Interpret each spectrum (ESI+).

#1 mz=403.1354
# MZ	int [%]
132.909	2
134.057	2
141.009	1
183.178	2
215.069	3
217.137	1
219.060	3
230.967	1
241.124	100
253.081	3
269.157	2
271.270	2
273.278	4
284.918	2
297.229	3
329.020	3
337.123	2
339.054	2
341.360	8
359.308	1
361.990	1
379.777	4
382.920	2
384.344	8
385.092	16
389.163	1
Tentative formulas, best first: C20H24ClN4OS+, score 0.09. Retention 24.0 min. Collision energy 35.

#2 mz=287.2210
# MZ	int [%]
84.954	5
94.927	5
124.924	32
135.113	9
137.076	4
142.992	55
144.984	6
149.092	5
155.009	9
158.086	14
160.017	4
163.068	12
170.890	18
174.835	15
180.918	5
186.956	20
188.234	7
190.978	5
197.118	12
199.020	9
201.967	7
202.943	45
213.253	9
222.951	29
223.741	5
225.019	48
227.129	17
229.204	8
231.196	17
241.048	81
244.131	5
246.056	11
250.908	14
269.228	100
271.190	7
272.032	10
Not annotated. Retention 24.1 min. Collision energy 35.

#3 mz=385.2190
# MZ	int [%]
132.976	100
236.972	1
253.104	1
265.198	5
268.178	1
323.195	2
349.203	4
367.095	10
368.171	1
Tentative formulas, best first: C18H34NaO7+, score 0.15. Retention 24.3 min. Collision energy 35.

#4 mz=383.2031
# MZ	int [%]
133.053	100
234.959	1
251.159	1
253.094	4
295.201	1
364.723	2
Unknown. Retention 24.4 min. Collision energy 35.

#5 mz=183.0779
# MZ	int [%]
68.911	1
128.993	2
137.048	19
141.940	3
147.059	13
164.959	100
Ion formula probably C6H16O4P+. Much of the strong signal is not assigned to this ion. The spectrum may be mixed. Retention 24.7 min. Collision energy 35.

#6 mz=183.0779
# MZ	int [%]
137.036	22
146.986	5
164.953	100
Ion formula probably C6H16O4P+. Much of the strong signal is not assigned to this ion. The spectrum may be mixed. Retention 24.7 min. Collision energy 35.

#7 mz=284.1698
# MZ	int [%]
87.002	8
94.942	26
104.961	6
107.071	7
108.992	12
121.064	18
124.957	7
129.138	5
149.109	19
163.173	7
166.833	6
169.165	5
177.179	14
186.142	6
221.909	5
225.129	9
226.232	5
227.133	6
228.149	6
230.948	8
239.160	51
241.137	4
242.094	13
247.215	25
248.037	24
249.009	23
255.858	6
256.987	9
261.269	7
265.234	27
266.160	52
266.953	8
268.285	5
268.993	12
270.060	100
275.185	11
Neutral losses: H2O to 266.160. Retention 25.0 min. Collision energy 35.

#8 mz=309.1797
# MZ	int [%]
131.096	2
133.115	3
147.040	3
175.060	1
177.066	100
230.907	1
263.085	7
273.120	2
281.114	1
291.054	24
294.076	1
Tentative formulas, best first: C16H25N2O4+, score 0.17. Retention 25.2 min. Collision energy 35.

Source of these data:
Listed for the study as a whole: Petroselinum crispum, blank sample
MS platform: LTQ-FT (Thermo Fisher Scientific)
Run details: cultivar: Paramount; tissue: shoot; treatment: greenhouse grown, 15N labeled
Dataset: LC-MS analysis of parsley
